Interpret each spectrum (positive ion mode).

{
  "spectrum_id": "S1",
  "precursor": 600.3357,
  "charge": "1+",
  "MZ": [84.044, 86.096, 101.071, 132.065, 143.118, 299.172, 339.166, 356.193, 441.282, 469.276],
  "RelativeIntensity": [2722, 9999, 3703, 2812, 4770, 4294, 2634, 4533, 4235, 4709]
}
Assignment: Ion formula probably C26H46N7O9+. Estimated probability 0.57. RT 3.5 min.
Peaks:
  469.276 C21H37N6O6+
  299.172 C13H23N4O4+
  143.118 C7H15N2O+
  132.065 C5H10NO3+
  101.071 C4H9N2O+
  86.096 C5H12N+
  84.044 C4H6NO+

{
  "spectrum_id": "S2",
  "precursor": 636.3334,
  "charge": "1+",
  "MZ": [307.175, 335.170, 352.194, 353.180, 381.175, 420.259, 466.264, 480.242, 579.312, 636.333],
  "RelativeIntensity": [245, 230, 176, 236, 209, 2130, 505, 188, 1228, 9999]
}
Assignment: Ion C27H47N7NaO9+, likely [M+Na]+ of C27H47N7O9; structure open. Estimated probability 0.90. RT 3.6 min.
Peaks:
  636.333 C27H47N7NaO9+ (precursor)
  381.175 C15H26N4NaO6+

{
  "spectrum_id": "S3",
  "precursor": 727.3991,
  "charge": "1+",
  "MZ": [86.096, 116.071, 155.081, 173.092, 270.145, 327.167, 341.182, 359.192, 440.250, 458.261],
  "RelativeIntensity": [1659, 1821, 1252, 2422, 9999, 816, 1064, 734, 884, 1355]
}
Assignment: Ion formula probably C32H55N8O11+. This scan alone may not settle the call. Estimated probability 0.73. RT 3.6 min.
Peaks:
  270.145 C12H20N3O4+
  173.092 C7H13N2O3+
  155.081 C7H11N2O2+
  116.071 C5H10NO2+
  86.096 C5H12N+

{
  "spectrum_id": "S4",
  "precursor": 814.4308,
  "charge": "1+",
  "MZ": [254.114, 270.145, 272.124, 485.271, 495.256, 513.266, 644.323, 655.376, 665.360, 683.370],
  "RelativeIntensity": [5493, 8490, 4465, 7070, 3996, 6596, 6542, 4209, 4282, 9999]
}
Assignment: Unknown. RT 3.5 min.

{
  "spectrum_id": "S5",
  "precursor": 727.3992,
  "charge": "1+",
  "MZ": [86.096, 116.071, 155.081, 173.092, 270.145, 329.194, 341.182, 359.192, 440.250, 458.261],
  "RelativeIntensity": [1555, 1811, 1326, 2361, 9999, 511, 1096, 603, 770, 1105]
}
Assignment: Low-mass fragments fit 173.092 C7H13N2O3+, 155.081 C7H11N2O2+, 116.071 C5H10NO2+, 86.096 C5H12N+. RT 3.6 min.

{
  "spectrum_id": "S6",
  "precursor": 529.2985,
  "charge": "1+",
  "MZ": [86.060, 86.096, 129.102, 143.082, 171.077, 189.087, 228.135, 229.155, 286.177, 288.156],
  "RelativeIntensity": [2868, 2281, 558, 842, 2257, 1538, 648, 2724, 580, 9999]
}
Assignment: Ion C23H41N6O8+, likely [M+H]+ of C23H40N6O8; structure open. Estimated probability 0.71. RT 3.5 min.
Peaks:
  288.156 C12H22N3O5+
  286.177 C13H24N3O4+
  229.155 C11H21N2O3+
  228.135 C10H18N3O3+
  189.087 C7H13N2O4+
  171.077 C7H11N2O3+
  143.082 C6H11N2O2+
  129.102 C6H13N2O+
  86.096 C5H12N+
  86.060 C4H8NO+

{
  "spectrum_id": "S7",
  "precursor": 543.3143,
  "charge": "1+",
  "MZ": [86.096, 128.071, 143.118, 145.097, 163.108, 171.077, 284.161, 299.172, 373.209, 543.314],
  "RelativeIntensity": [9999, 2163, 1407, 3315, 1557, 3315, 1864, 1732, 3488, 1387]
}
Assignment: Ion formula probably C24H43N6O8+. This scan alone may not settle the call. Estimated probability 0.76. RT 3.6 min.
Peaks:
  543.314 C24H43N6O8+ (precursor)
  373.209 C16H29N4O6+
  299.172 C13H23N4O4+
  284.161 C13H22N3O4+
  171.077 C7H11N2O3+
  163.108 C6H15N2O3+
  145.097 C6H13N2O2+
  143.118 C7H15N2O+
  128.071 C6H10NO2+
  86.096 C5H12N+

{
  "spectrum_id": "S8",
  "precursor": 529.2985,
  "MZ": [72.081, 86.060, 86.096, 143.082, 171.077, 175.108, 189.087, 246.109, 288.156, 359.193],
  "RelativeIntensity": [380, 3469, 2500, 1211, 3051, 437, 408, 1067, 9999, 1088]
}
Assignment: Ion C23H41N6O8+, likely [M+H]+ of C23H40N6O8; structure open. Estimated probability 0.73. RT 3.5 min.
Peaks:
  359.193 C15H27N4O6+
  288.156 C12H22N3O5+
  246.109 C9H16N3O5+
  189.087 C7H13N2O4+
  175.108 C7H15N2O3+
  171.077 C7H11N2O3+
  143.082 C6H11N2O2+
  86.096 C5H12N+
  86.060 C4H8NO+

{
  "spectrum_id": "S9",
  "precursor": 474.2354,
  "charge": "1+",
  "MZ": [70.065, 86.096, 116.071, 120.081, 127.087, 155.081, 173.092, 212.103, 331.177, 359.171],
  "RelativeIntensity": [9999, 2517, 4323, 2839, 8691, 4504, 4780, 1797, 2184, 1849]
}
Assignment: Ion C23H32N5O6+, likely [M+H]+ of C23H31N5O6; structure open. Estimated probability 0.79. RT 3.6 min.
Ranked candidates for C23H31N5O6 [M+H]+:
  NCC(=O)N1CCCC1C(=O)NC(Cc1ccccc1)C(=O)N1CCCC1C(=O)NCC(=O)O (in silico) (0.04)
  O=C(CNC(=O)C1CCCN1)NCC(=O)NC(Cc1ccccc1)C(=O)N1CCCC1C(=O)O (in silico) (0.03)
  NCC(=O)N1CCCC1C(=O)NCC(=O)NC(Cc1ccccc1)C(=O)N1CCCC1C(=O)O (in silico) (0.03)
  O=C(O)CNC(=O)C(Cc1ccccc1)NC(=O)C1CCCN1C(=O)CNC(=O)C1CCCN1 (in silico) (0.03)
  other (0.87)
Peaks:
  359.171 C18H23N4O4+
  331.177 C17H23N4O3+
  212.103 C9H14N3O3+
  173.092 C7H13N2O3+
  155.081 C7H11N2O2+
  127.087 C6H11N2O+
  120.081 C8H10N+
  116.071 C5H10NO2+
  86.096 C5H12N+
  70.065 C4H8N+

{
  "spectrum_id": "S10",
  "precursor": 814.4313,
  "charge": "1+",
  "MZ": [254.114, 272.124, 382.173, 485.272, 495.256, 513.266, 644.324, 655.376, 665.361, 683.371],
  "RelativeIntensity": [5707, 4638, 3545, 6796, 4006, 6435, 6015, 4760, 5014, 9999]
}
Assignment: No confident match or formula. RT 3.6 min.

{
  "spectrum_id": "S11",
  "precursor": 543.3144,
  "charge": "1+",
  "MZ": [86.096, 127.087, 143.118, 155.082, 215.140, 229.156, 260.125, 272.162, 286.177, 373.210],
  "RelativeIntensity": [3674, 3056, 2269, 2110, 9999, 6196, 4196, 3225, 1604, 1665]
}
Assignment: Ion C24H43N6O8+, likely [M+H]+ of C24H42N6O8; structure open. Class: Carboxylic acids and derivatives. This scan alone may not settle the call. Estimated probability 0.90. RT 3.5 min.
Peaks:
  373.210 C18H31NO7+•
  260.125 C10H18N3O5+
  229.156 C11H21N2O3+
  215.140 C10H19N2O3+
  155.082 C7H11N2O2+
  143.118 C7H15N2O+
  127.087 C6H11N2O+
  86.096 C5H12N+

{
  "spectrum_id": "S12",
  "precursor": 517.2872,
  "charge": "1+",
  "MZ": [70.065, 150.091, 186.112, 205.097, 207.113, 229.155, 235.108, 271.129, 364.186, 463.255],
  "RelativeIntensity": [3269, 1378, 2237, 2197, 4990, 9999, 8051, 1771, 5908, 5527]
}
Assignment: Neutral losses: 3 H2O to 463.255. Low-mass fragments fit 150.091 C9H12NO+, 70.065 C4H8N+. RT 3.6 min.

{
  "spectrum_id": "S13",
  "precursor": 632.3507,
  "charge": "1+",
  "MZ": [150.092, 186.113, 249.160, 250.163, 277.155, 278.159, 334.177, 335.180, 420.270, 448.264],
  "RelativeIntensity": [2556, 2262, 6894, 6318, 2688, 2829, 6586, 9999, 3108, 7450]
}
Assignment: Low-mass fragments fit 150.092 C9H12NO+. RT 3.5 min.

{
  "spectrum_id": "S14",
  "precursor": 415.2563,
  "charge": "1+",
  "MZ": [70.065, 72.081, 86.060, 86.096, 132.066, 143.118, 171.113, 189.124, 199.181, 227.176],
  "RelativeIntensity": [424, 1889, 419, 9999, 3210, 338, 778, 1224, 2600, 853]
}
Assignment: Ion formula probably C19H35N4O6+. Estimated probability 0.59. RT 3.5 min.
Peaks:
  227.176 C12H23N2O2+
  199.181 C11H23N2O+
  189.124 C8H17N2O3+
  171.113 C8H15N2O2+
  132.066 C5H10NO3+
  86.096 C5H12N+
  86.060 C4H8NO+
  72.081 C4H10N+
  70.065 C4H8N+

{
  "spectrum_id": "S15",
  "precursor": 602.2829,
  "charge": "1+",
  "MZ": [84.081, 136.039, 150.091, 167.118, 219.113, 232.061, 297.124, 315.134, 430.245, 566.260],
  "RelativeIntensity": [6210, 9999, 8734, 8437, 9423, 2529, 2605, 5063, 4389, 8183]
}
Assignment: Ion C29H40N5O9+, likely [M+H]+ of C29H39N5O9; structure open. Estimated probability 0.76. RT 3.6 min.
Peaks:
  566.260 C29H36N5O7+
  315.134 C17H19N2O4+
  297.124 C17H17N2O3+
  232.061 C12H10NO4+
  219.113 C12H15N2O2+
  167.118 C9H15N2O+
  150.091 C9H12NO+
  136.039 C7H6NO2+
  84.081 C5H10N+

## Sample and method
Sample origin: Burkholderia
Acquired on: Orbitrap ID-X
Run details: medium: 2S4G; method: Orbitrap ID-X LC-MS/MS; extract: butanol
Dataset: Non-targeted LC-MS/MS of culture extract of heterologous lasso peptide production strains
